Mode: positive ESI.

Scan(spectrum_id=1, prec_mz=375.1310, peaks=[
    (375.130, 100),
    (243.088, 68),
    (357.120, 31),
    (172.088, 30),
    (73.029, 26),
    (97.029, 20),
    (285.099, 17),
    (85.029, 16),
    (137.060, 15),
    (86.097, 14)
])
Ion C17H19N4O6+, likely [M+H]+ of C17H18N4O6; structure open. tR 3.8 min.
Structure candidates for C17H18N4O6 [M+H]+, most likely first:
  Vitamin B2 aldehyde, Cc1cc2nc3c(=O)[nH]c(=O)nc-3n(CC(O)C(O)C(O)C=O)c2cc1C (0.30)
  Cc1cc2nc3c(=O)[nH]c(=O)nc-3n(CC3OC(O)C(O)C3O)c2cc1C (0.14)
  something else (0.56)
Peak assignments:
  m/z 375.130 precursor
  m/z 357.120 C17H17N4O5+ (loss of H2O)
  m/z 285.099 C14H13N4O3+ (loss of C3H6O3)
  m/z 243.088 C12H11N4O2+ (loss of C5H8O4)
  m/z 172.088 C10H10N3+
  m/z 137.060 C8H9O2+
  m/z 97.029 C5H5O2+
  m/z 86.097 C5H12N+
  m/z 85.029 C4H5O2+
  m/z 73.029 C3H5O2+

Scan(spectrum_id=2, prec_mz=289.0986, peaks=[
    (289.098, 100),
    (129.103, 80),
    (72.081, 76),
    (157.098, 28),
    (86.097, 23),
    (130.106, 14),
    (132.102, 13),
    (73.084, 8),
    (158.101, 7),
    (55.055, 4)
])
Ion formula probably C18H13N2O2+. tR 3.7 min.

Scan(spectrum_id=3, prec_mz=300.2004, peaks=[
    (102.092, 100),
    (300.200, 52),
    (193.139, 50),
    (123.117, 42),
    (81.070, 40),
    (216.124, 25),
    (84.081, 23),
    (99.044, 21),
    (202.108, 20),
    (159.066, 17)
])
Low-mass fragments fit 123.117 C9H15+, 102.092 C5H12NO+, 84.081 C5H10N+, 81.070 C6H9+. Often a marker: 84.081 (lysine or pipecolate immonium); isomers are possible. Formula: undetermined. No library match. tR 3.8 min.

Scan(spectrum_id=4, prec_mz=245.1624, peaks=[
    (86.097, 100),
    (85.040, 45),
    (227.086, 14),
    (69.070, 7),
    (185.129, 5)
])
Ion formula probably C10H21N4O3+. The call may need more than this one scan. tR 3.7 min.
Peak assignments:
  m/z 185.129 C9H17N2O2+ (loss of CH4N2O)
  m/z 86.097 C5H12N+ (loss of C5H9N3O3)
  m/z 85.040 C3H5N2O+ (loss of C7H16N2O2)
  m/z 69.070 C5H9+ (loss of C5H12N4O3)

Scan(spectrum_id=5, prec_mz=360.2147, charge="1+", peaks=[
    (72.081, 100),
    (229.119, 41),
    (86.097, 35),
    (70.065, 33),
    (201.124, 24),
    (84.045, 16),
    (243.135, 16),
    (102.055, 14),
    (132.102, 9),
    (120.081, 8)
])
Ion C16H30N3O6+, likely [M+H]+ of C16H29N3O6; structure open. tR 3.8 min.
Structure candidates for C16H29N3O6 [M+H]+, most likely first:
  Val-Glu-Ile, CCC(C)C(NC(=O)C(CCC(=O)O)NC(=O)C(N)C(C)C)C(=O)O (0.07)
  Glu-Val-Ile, CCC(C)C(NC(=O)C(NC(=O)C(N)CCC(=O)O)C(C)C)C(=O)O (0.03)
  something else (0.90)
Peak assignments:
  m/z 243.135 C11H19N2O4+ (loss of C5H11NO2)
  m/z 229.119 C10H17N2O4+ (loss of C6H13NO2)
  m/z 201.124 C9H17N2O3+ (loss of C7H13NO3)
  m/z 132.102 C6H14NO2+
  m/z 120.081 C8H10N+
  m/z 102.055 C4H8NO2+
  m/z 86.097 C5H12N+
  m/z 84.045 C4H6NO+
  m/z 72.081 C4H10N+
  m/z 70.065 C4H8N+

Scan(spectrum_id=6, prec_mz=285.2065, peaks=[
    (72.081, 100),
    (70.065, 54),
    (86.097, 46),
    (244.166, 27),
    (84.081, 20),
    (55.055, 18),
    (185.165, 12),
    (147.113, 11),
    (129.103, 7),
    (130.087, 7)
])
Low-mass fragments fit 86.097 C5H12N+, 84.081 C5H10N+, 72.081 C4H10N+, 70.065 C4H8N+, 55.055 C4H7+. Often a marker: 86.097 (leucine or isoleucine immonium), 84.081 (lysine or pipecolate immonium), 70.065 (proline immonium); isomers are possible. Formula: undetermined. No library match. tR 3.7 min.

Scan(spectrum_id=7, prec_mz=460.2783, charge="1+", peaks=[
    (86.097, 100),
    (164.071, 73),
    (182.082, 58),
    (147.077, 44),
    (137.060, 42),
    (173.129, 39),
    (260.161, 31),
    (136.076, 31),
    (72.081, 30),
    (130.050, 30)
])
Ion C20H38N5O7+, likely [M+H]+ of C20H37N5O7; structure open. A better scan would help confirm this. tR 3.8 min.
Peak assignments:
  m/z 260.161 C11H22N3O4+
  m/z 182.082 C9H12NO3+
  m/z 173.129 C8H17N2O2+
  m/z 164.071 C9H10NO2+
  m/z 147.077 C5H11N2O3+
  m/z 137.060 C8H9O2+
  m/z 136.076 C8H10NO+
  m/z 130.050 C5H8NO3+
  m/z 86.097 C5H12N+
  m/z 72.081 C4H10N+

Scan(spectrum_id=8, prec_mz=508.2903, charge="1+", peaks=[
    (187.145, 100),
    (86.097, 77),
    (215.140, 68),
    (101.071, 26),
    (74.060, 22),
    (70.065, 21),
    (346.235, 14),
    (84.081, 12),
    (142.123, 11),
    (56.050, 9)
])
Mass differences fit C6H10O5 to 346.235. Low-mass fragments fit 142.123 C8H16NO+, 101.071 C4H9N2O+, 86.097 C5H12N+, 84.081 C5H10N+, 74.060 C3H8NO+, 70.065 C4H8N+, 56.050 C3H6N+. Often a marker: 86.097 (leucine or isoleucine immonium), 70.065 (proline immonium); isomers are possible. Formula: undetermined. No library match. tR 3.8 min.

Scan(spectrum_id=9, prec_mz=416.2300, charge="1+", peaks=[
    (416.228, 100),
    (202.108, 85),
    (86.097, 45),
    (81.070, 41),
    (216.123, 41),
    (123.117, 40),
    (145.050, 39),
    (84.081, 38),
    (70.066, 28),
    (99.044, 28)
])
Ion C20H34NO8+, likely [M+H]+ of C20H33NO8; structure open. A better scan would help confirm this. tR 4.0 min.
Peak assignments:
  m/z 416.228 precursor
  m/z 216.123 C10H18NO4+
  m/z 202.108 C9H16NO4+
  m/z 145.050 C6H9O4+
  m/z 123.117 C9H15+
  m/z 99.044 C5H7O2+
  m/z 86.097 C5H12N+
  m/z 84.081 C5H10N+
  m/z 81.070 C6H9+
  m/z 70.066 C4H8N+

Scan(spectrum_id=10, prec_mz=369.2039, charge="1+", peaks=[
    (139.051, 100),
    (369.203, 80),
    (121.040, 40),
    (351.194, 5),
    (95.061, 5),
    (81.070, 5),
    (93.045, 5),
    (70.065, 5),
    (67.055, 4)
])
Ion formula probably C21H30NaO4+. This ion alone may not settle the call. tR 3.9 min.

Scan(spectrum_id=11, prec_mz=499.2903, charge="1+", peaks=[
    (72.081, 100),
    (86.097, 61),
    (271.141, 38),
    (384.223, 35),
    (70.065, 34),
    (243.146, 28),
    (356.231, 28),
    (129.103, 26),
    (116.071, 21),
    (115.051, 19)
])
Ion formula probably C22H39N6O7+. tR 4.0 min.
Peak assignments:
  m/z 356.231 C16H30N5O4+ (loss of C6H9NO3)
  m/z 271.141 C11H19N4O4+
  m/z 243.146 C10H19N4O3+
  m/z 129.103 C6H13N2O+
  m/z 116.071 C5H10NO2+
  m/z 115.051 C4H7N2O2+
  m/z 86.097 C5H12N+
  m/z 72.081 C4H10N+
  m/z 70.065 C4H8N+

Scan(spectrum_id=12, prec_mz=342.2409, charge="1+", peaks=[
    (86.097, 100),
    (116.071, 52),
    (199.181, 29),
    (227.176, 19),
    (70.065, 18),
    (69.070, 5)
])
Tentatively Ile-Ile-Pro, CCC(C)C(N)C(=O)NC(C(=O)N1CCCC1C(=O)O)C(C)CC or a related isomer (C17H31N3O4, [M+H]+). tR 3.8 min.
Structure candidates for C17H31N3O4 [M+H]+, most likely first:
  Ile-Ile-Pro, CCC(C)C(N)C(=O)NC(C(=O)N1CCCC1C(=O)O)C(C)CC (0.25)
  Ile-Leu-Pro, CCC(C)C(N)C(=O)NC(CC(C)C)C(=O)N1CCCC1C(=O)O (0.08)
  Leu-Ile-Pro, CCC(C)C(NC(=O)C(N)CC(C)C)C(=O)N1CCCC1C(=O)O (0.05)
  Leu-Leu-Pro, CC(C)CC(N)C(=O)NC(CC(C)C)C(=O)N1CCCC1C(=O)O (0.05)
  something else (0.57)
Peak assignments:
  m/z 227.176 C12H23N2O2+ (loss of C5H9NO2)
  m/z 199.181 C11H23N2O+ (loss of C6H9NO3)
  m/z 116.071 C5H10NO2+
  m/z 86.097 C5H12N+
  m/z 70.065 C4H8N+
  m/z 69.070 C5H9+

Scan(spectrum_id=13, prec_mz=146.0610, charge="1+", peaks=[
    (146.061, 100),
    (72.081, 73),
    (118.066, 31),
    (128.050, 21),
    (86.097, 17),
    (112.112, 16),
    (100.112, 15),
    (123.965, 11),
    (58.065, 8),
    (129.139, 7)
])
Ion formula probably C9H8NO+. tR 3.9 min.

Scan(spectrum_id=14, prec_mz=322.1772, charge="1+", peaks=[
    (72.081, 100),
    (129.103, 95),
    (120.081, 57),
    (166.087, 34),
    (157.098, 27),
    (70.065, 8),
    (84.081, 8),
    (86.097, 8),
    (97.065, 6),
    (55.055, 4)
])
Tentatively Val-Gly-Phe, CC(C)C(N)C(=O)NCC(=O)NC(Cc1ccccc1)C(=O)O or a related isomer (C16H23N3O4, [M+H]+). tR 3.9 min.
Structure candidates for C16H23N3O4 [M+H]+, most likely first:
  Val-Gly-Phe, CC(C)C(N)C(=O)NCC(=O)NC(Cc1ccccc1)C(=O)O (0.68)
  something else (0.32)
Peak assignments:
  m/z 166.087 C9H12NO2+ (loss of C7H12N2O2)
  m/z 157.098 C7H13N2O2+ (loss of C9H11NO2)
  m/z 129.103 C6H13N2O+ (loss of C10H11NO3)
  m/z 120.081 C8H10N+
  m/z 97.065 C6H9O+
  m/z 86.097 C5H12N+
  m/z 84.081 C5H10N+
  m/z 72.081 C4H10N+
  m/z 70.065 C4H8N+
  m/z 55.055 C4H7+

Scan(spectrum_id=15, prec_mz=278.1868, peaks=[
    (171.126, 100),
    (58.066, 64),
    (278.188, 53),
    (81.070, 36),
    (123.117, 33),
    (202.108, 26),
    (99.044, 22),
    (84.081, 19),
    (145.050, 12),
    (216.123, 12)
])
Low-mass fragments fit 123.117 C9H15+, 99.044 C5H7O2+, 84.081 C5H10N+, 81.070 C6H9+, 58.066 C3H8N+. Often a marker: 84.081 (lysine or pipecolate immonium); isomers are possible. Candidate ion formulas, none certain: C15H24N3O2+ 0.16. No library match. tR 3.9 min.

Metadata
Organism or sample type: Mus musculus
MS platform: Q Exactive
Study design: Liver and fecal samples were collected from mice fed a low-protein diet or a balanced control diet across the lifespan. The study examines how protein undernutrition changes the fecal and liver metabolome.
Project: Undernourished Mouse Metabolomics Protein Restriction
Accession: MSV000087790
